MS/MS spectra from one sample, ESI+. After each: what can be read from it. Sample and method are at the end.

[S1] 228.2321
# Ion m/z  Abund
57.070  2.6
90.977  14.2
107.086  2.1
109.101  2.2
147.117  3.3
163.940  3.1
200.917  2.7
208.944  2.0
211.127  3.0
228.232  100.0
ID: Ion formula probably C14H30NO+. The call may need more than this one scan. Retention time: 14 s.

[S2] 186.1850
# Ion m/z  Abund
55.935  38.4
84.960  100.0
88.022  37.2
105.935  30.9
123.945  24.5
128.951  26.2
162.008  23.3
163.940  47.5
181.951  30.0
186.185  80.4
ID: Ion formula probably C11H24NO+. The call may need more than this one scan. Much of the strong signal is not assigned to this ion. Retention time: 22 s.

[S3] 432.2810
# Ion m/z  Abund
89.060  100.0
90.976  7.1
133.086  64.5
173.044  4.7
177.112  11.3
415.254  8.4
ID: Likely Nonaethylene glycol, OCCOCCOCCOCCOCCOCCOCCOCCOCCO (C18H38O10, [M+NH4]+). Estimated probability 0.87. Retention time: 40 s.
Structure candidates for C18H38O10 [M+NH4]+, most likely first: Nonaethylene glycol, OCCOCCOCCOCCOCCOCCOCCOCCOCCO (0.87) | none of these (0.13)
Assigned peaks: 89.060 C4H9O2+ from *CCOCCO | 133.086 C6H13O3+ from *CCOCCOCCO | 173.044 C7H9O5+ | 177.112 C8H17O4+ from *CCOCCOCCOCCO | 415.254 C18H39O10+ (NH3 lost)

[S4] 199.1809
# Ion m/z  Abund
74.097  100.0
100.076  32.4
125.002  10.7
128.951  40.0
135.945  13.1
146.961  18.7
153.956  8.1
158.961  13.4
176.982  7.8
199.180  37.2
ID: Ion C11H23N2O+, likely [M+H]+ of C11H22N2O; structure open. This scan alone may not settle the call. Estimated probability 0.70. Retention time: 44 s.
Structure candidates for C11H22N2O [M+H]+, most likely first: 3-cyclohexyl-1,1-diethylurea, CCN(CC)C(=O)NC1CCCCC1 (0.20) | 3-(cyclopentylmethyl)-1,1-diethylurea, CCN(CC)C(=O)NCC1CCCC1 (0.03) | none of these (0.77)
Assigned peaks: 74.097 C4H12N+ | 100.076 C5H10NO+ (C6H13N lost) | 199.180 precursor

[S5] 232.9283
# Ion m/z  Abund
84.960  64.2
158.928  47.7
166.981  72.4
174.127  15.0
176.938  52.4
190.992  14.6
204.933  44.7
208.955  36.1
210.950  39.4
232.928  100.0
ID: Likely inorganic or metal-containing ion. Estimated probability 0.80. Retention time: 46 s.

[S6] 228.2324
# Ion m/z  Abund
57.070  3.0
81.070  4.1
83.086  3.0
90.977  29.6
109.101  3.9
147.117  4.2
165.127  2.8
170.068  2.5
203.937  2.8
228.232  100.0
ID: Ion formula probably C14H30NO+. This scan alone may not settle the call. Retention time: 65 s.

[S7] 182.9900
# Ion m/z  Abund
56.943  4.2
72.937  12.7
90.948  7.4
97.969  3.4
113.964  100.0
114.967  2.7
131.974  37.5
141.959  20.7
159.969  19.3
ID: Likely inorganic or metal-containing ion. Estimated probability 0.80. Retention time: 68 s.

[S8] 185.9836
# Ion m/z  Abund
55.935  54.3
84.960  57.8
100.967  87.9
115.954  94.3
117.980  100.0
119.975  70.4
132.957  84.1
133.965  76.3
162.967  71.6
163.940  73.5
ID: Likely inorganic or metal-containing ion. Estimated probability 0.80. Retention time: 76 s.

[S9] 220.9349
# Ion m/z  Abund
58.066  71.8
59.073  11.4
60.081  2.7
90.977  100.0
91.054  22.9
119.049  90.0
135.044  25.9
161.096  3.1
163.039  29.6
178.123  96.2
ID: Not annotated. Retention time: 79 s.

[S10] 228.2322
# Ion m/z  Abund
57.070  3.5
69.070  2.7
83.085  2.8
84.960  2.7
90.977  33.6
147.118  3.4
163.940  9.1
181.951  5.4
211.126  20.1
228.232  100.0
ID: Likely inorganic or metal-containing ion. Estimated probability 0.80. Retention time: 108 s.

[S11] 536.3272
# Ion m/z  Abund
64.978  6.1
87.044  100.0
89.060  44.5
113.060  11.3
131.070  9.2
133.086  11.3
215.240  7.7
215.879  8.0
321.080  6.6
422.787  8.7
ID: Ion C22H50NO13+, likely [M+NH4]+ of C22H46O13; structure open. Estimated probability 0.81. Retention time: 135 s.
Assigned peaks: 87.044 C4H7O2+ | 89.060 C4H9O2+ | 113.060 C6H9O2+ | 131.070 C6H11O3+ | 133.086 C6H13O3+

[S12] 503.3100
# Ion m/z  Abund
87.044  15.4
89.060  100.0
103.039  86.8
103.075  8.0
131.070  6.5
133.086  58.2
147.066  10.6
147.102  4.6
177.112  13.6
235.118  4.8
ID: Low-mass fragments fit 103.039 C4H7O3+, 89.060 C4H9O2+, 87.044 C4H7O2+. Often a marker: 89.060 (polyethylene glycol unit); isomers are possible. Tentative formulas, best first: C28H43N2O6+ (93% of fragment height). Retention time: 143 s.

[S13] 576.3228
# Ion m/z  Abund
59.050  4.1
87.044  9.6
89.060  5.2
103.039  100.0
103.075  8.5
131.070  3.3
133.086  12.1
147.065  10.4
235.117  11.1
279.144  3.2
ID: Ion C24H50NO14+, likely [M+NH4]+ of C24H46O14; structure open. Estimated probability 0.83. Retention time: 144 s.
Structure candidates for C24H46O14 [M+NH4]+, most likely first: COC(=O)CCOCCOCCOCCOCCOCCOCCOCCOCCOCCOCC(=O)O (0.27) | O=CCOCCOCCOCCOCCOCCOCCOCCOCCOCCOCCOCC(=O)O (0.14) | CC(=O)OCCOCCOCCOCCOCCOCCOCCOCCOCCOCCOCC(=O)O (0.14) | COC(=O)COCCOCCOCCOCCOCCOCCOCCOCCOCCOCC(=O)OC (0.04) | none of these (0.41)
Assigned peaks: 59.050 C3H7O+ | 87.044 C4H7O2+ | 89.060 C4H9O2+ | 103.039 C4H7O3+ | 103.075 C5H11O2+ | 133.086 C6H13O3+ | 147.065 C6H11O4+ | 235.117 C10H19O6+

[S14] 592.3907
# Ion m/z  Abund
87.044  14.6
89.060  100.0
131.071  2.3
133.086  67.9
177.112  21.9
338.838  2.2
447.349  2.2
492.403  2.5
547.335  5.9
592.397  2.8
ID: Ion C26H58NO13+, likely [M+NH4]+ of C26H54O13; structure open. Likely class: Organooxygen compounds. Estimated probability 0.77. Retention time: 147 s.
Structure candidates for C26H54O13 [M+NH4]+, most likely first: CCOCCOCCOCCOCCOCCOCCOCCOCCOCCOCCOCCOCCO (0.43) | OCCOCCOCCOCCOCCOCCCCOCCOCCOCCOCCOCCOCCO (0.05) | none of these (0.52)
Assigned peaks: 87.044 C4H7O2+ | 89.060 C4H9O2+ | 133.086 C6H13O3+ | 177.112 C8H17O4+ | 547.335 C24H51O13+ (C2H7N lost) | 592.397 precursor

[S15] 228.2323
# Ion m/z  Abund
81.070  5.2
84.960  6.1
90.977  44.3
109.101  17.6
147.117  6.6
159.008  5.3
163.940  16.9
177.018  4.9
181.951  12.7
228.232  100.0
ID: Ion formula probably C14H30NO+. The call may need more than this one scan. Retention time: 152 s.

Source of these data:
Instrument: Q Exactive
Run type: blank
Title: ONR MouseStudy
